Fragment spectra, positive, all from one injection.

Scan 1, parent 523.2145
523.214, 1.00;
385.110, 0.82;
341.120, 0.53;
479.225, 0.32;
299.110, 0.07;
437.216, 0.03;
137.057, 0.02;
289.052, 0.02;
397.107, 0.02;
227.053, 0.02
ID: Likely formula C24H36O11 ([M+Na]+, ion C24H36NaO11+). RT = 359 s

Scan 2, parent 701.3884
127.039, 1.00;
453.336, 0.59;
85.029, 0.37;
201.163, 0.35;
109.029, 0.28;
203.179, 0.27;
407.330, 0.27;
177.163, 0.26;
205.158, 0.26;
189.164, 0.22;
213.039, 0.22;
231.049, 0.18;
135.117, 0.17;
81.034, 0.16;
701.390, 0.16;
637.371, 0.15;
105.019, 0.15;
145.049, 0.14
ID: Ion formula probably C37H58NaO11+. This ion alone may not settle the call. RT = 352 s.
Assigned peaks: 81.034 = C5H5O+; 85.029 = C4H5O2+; 105.019 = C3H5O4+; 109.029 = C6H5O2+; 127.039 = C6H7O3+; 135.117 = C10H15+; 145.049 = C6H9O4+; 177.163 = C13H21+; 189.164 = C14H21+; 201.163 = C15H21+; 203.179 = C15H23+; 205.158 = C14H21O+; 213.039 = C9H9O6+; 637.371 = C36H54NaO8+; 701.390 = precursor

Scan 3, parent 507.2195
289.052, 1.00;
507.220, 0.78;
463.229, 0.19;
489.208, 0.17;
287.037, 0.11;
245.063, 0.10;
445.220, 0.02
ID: Likely formula C24H36O10 ([M+Na]+, ion C24H36NaO10+). RT = 359 s

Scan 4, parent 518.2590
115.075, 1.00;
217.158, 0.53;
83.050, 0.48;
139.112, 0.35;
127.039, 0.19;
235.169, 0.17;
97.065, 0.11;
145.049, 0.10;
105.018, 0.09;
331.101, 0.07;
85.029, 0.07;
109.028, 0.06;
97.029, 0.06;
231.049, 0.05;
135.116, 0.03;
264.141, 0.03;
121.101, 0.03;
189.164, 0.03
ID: Likely formula C24H36O11 ([M+NH4]+, ion C24H40NO11+). RT = 355 s.
Assigned peaks: 83.050 = C5H7O+; 85.029 = C4H5O2+; 97.029 = C5H5O2+; 97.065 = C6H9O+; 105.018 = C3H5O4+; 109.028 = C6H5O2+; 115.075 = C6H11O2+; 127.039 = C6H7O3+; 139.112 = C9H15O+; 145.049 = C6H9O4+; 217.158 = C15H21O+

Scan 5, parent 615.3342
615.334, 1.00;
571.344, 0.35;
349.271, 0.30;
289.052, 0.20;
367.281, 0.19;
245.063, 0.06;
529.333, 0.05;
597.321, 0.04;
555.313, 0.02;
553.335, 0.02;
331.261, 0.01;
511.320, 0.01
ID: Likely formula C29H52O12 ([M+Na]+, ion C29H52NaO12+). RT = 348 s

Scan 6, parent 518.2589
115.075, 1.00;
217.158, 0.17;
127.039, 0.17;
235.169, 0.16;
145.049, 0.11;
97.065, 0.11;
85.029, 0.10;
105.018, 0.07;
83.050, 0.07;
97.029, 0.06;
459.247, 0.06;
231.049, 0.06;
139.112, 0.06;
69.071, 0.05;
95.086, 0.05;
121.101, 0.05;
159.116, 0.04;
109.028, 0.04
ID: Likely formula C24H36O11 ([M+NH4]+, ion C24H40NO11+). RT = 359 s.
Assigned peaks: 69.071 = C5H9+; 83.050 = C5H7O+; 85.029 = C4H5O2+; 95.086 = C7H11+; 97.029 = C5H5O2+; 97.065 = C6H9O+; 105.018 = C3H5O4+; 109.028 = C6H5O2+; 115.075 = C6H11O2+; 121.101 = C9H13+; 127.039 = C6H7O3+; 139.112 = C9H15O+; 145.049 = C6H9O4+; 159.116 = C12H15+; 217.158 = C15H21O+; 235.169 = C15H23O2+

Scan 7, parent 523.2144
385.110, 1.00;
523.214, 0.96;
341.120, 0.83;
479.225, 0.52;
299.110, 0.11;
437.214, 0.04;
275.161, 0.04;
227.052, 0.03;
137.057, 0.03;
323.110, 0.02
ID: Likely formula C24H36O11 ([M+Na]+, ion C24H36NaO11+). RT = 354 s

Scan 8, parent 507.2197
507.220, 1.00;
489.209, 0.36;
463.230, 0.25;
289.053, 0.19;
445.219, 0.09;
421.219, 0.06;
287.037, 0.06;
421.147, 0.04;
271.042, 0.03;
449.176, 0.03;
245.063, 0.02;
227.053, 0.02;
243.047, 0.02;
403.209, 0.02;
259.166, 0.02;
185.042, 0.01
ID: Likely formula C24H36O10 ([M+Na]+, ion C24H36NaO10+). RT = 350 s.
Assigned peaks: 227.053 = C8H12NaO6+; 243.047 = C8H12NaO7+; 271.042 = C9H12NaO8+; 287.037 = C9H12NaO9+; 289.053 = C9H14NaO9+; 403.209 = C21H32NaO6+; 421.147 = C19H26NaO9+; 463.230 = C23H36NaO8+; 489.209 = C24H34NaO9+; 507.220 = precursor

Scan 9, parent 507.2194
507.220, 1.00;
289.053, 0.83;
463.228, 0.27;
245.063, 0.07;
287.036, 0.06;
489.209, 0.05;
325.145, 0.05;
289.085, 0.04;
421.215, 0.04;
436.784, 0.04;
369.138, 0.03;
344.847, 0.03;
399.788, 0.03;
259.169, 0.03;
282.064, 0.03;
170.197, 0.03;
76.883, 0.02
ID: Likely formula C24H36O10 ([M+Na]+, ion C24H36NaO10+). A better scan would help confirm this. RT = 354 s.
Assigned peaks: 245.063 = C8H14NaO7+; 289.053 = C9H14NaO9+; 489.209 = C24H34NaO9+; 507.220 = precursor

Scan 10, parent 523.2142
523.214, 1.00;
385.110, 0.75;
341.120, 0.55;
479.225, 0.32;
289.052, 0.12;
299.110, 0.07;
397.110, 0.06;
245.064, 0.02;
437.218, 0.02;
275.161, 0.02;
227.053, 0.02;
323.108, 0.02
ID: Likely formula C24H36O11 ([M+Na]+, ion C24H36NaO11+). RT = 358 s

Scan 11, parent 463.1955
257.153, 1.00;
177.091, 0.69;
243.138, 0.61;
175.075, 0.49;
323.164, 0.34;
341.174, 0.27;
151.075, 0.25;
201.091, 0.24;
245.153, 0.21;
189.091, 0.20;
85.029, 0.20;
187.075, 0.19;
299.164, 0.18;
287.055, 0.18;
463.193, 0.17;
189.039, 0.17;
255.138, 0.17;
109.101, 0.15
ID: Ion formula probably C24H31O9+. RT = 352 s.
Assigned peaks: 85.029 = C4H5O2+; 109.101 = C8H13+; 151.075 = C9H11O2+; 175.075 = C11H11O2+; 177.091 = C11H13O2+; 187.075 = C12H11O2+; 189.039 = C7H9O6+; 189.091 = C12H13O2+; 201.091 = C13H13O2+; 243.138 = C16H19O2+; 255.138 = C17H19O2+; 287.055 = C15H11O6+; 299.164 = C19H23O3+; 323.164 = C21H23O3+; 341.174 = C21H25O4+; 463.193 = precursor

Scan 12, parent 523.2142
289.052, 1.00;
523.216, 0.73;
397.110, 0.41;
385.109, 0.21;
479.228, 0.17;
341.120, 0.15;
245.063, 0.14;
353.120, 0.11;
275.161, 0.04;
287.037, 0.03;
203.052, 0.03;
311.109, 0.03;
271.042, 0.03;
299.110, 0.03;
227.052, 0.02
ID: Likely formula C24H36O11 ([M+Na]+, ion C24H36NaO11+). RT = 357 s

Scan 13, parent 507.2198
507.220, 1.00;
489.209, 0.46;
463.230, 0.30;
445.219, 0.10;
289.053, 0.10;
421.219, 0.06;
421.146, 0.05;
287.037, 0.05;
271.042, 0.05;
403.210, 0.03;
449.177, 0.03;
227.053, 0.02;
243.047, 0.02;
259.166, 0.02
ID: Likely formula C24H36O10 ([M+Na]+, ion C24H36NaO10+). RT = 349 s.
Assigned peaks: 227.053 = C8H12NaO6+; 243.047 = C8H12NaO7+; 287.037 = C9H12NaO9+; 289.053 = C9H14NaO9+; 403.210 = C21H32NaO6+; 421.146 = C19H26NaO9+; 445.219 = C23H34NaO7+; 463.230 = C23H36NaO8+; 489.209 = C24H34NaO9+; 507.220 = precursor

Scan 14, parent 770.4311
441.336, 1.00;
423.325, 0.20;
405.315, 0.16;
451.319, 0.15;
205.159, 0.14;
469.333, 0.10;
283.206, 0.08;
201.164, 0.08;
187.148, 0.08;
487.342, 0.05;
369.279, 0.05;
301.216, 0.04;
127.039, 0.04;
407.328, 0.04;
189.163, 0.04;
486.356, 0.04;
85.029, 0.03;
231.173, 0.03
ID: Likely formula C39H60O14 ([M+NH4]+, ion C39H64NO14+). A better scan would help confirm this. RT = 348 s.
Assigned peaks: 127.039 = C6H7O3+; 187.148 = C14H19+; 201.164 = C15H21+; 205.159 = C14H21O+; 283.206 = C20H27O+; 301.216 = C20H29O2+; 369.279 = C25H37O2+; 405.315 = C29H41O+; 441.336 = C29H45O3+; 469.333 = C30H45O4+; 487.342 = C30H47O5+

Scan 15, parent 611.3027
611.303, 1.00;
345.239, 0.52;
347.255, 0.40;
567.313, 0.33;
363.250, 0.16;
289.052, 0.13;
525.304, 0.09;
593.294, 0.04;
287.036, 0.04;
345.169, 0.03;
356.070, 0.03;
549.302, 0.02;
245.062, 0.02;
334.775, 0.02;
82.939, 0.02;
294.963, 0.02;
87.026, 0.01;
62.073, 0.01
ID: Likely formula C29H48O12 ([M+Na]+, ion C29H48NaO12+). RT = 357 s

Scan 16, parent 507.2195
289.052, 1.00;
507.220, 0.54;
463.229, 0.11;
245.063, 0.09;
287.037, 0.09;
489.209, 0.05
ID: Likely formula C24H36O10 ([M+Na]+, ion C24H36NaO10+). RT = 356 s

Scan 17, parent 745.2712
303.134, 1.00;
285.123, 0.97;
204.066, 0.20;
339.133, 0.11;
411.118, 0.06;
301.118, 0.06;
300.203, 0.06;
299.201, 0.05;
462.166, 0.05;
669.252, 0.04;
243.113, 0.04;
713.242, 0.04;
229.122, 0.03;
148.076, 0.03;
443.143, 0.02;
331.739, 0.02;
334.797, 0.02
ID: Likely formula C38H40N4O12 ([M+H]+, ion C38H41N4O12+). Class: Tetrapyrroles and derivatives. RT = 353 s.
Assigned peaks: 204.066 = C11H10NO3+; 243.113 = C14H15N2O2+; 299.201 = C20H27O2+; 301.118 = C16H17N2O4+; 303.134 = C16H19N2O4+; 339.133 = C16H21NO7+•; 462.166 = C25H24N3O6+
Candidates for C38H40N4O12 [M+H]+, with the chance of each: 0.19 COC(=O)C1C(=O)c2c([nH]c(Cc3[nH]c(C=O)c(C)c3CCOC(=O)CC(=O)O)c2C)C1c1[nH]c(C=C2NC(=O)C(C3CO3)=C2C)c(C)c1CCC(=O)O (in silico); 0.81 none of these

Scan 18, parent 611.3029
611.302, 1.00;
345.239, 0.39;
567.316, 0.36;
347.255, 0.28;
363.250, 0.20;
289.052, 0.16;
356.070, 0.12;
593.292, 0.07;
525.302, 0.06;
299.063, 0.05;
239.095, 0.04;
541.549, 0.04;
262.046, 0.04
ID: Likely formula C29H48O12 ([M+Na]+, ion C29H48NaO12+). RT = 358 s

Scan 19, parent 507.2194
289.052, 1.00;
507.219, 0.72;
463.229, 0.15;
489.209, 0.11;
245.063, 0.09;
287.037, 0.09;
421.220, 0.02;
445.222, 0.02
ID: Likely formula C24H36O10 ([M+Na]+, ion C24H36NaO10+). RT = 357 s

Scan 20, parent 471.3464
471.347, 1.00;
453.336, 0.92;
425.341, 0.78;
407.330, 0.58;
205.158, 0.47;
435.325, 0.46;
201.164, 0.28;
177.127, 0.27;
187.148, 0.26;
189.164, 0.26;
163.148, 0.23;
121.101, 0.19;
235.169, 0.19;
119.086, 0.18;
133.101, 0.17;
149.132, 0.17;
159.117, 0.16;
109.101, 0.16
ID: The ion is C30H47O4+. RT = 347 s.
Assigned peaks: 109.101 = C8H13+; 119.086 = C9H11+; 121.101 = C9H13+; 133.101 = C10H13+; 149.132 = C11H17+; 159.117 = C12H15+; 163.148 = C12H19+; 177.127 = C12H17O+; 187.148 = C14H19+; 189.164 = C14H21+; 201.164 = C15H21+; 205.158 = C14H21O+; 235.169 = C15H23O2+; 425.341 = C29H45O2+; 435.325 = C30H43O2+; 453.336 = C30H45O3+; 471.347 = precursor
Candidates, with the chance of each: 0.30 euscaphic acid, CC1CCC2(C(=O)O)CCC3(C)C(=CCC4C5(C)CC(O)C(O)C(C)(C)C5CCC43C)C2C1(C)O as [M+H-H2O]+; 0.04 Goreishic acid I, CC1=C2C3=CCC4C5(C)CC(O)C(O)C(C)(C)C5CCC4(C)C3(C)CCC2(C(=O)O)CCC1C as [M+H]+; 0.03 3-Oxopomolic acid, CC1CCC2(C(=O)O)CCC3(C)C(=CCC4C5(C)CCC(=O)C(C)(C)C5CCC43C)C2C1(C)O as [M+H]+; 0.63 none of these

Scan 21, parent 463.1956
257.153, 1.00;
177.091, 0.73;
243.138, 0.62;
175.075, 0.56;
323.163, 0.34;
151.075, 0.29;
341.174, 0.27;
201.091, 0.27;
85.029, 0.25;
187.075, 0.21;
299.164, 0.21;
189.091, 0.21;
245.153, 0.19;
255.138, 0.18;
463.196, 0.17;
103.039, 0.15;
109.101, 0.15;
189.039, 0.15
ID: Ion formula probably C24H31O9+. RT = 351 s.
Assigned peaks: 85.029 = C4H5O2+; 103.039 = C4H7O3+; 109.101 = C8H13+; 151.075 = C9H11O2+; 175.075 = C11H11O2+; 177.091 = C11H13O2+; 187.075 = C12H11O2+; 189.039 = C7H9O6+; 189.091 = C12H13O2+; 201.091 = C13H13O2+; 299.164 = C19H23O3+; 463.196 = precursor

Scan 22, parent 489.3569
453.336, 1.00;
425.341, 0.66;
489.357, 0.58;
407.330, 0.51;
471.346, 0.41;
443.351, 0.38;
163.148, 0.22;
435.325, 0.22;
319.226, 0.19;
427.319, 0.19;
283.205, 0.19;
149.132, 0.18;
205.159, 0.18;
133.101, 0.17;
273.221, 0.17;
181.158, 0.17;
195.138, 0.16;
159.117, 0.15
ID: The ion is C30H49O5+. RT = 347 s.
Assigned peaks: 133.101 = C10H13+; 149.132 = C11H17+; 159.117 = C12H15+; 163.148 = C12H19+; 181.158 = C12H21O+; 195.138 = C12H19O2+; 205.159 = C14H21O+; 283.205 = C20H27O+; 407.330 = C29H43O+; 471.346 = C30H47O4+; 489.357 = precursor

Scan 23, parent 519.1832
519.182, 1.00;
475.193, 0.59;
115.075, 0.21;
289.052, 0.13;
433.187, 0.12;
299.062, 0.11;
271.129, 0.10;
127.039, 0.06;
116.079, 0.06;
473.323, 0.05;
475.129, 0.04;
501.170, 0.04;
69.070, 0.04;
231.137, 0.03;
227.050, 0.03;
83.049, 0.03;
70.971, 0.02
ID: Ion formula probably C24H32NaO11+. A better scan would help confirm this. RT = 358 s

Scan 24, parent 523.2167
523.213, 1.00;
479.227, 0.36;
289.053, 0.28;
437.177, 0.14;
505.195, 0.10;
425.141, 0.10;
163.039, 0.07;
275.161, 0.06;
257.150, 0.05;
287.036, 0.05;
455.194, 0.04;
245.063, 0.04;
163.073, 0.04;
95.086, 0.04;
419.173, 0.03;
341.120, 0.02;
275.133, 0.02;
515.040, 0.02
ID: Likely formula C24H36O11 ([M+Na]+, ion C24H36NaO11+). A better scan would help confirm this. RT = 350 s.
Assigned peaks: 95.086 = C7H11+; 163.039 = C9H7O3+; 163.073 = C8H12NaO2+; 289.053 = C9H14NaO9+; 419.173 = C22H27O8+; 425.141 = C18H26NaO10+; 455.194 = C22H31O10+; 479.227 = C23H36NaO9+; 523.213 = precursor

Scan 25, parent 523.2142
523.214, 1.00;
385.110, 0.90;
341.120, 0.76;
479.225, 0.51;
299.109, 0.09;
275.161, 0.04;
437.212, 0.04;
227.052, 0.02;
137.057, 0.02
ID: Likely formula C24H36O11 ([M+Na]+, ion C24H36NaO11+). RT = 355 s

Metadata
Organism: Thymus praecox
MS platform: Orbitrap Fusion
Material: leaf
Setting: botanical garden, adult live plants
Dataset: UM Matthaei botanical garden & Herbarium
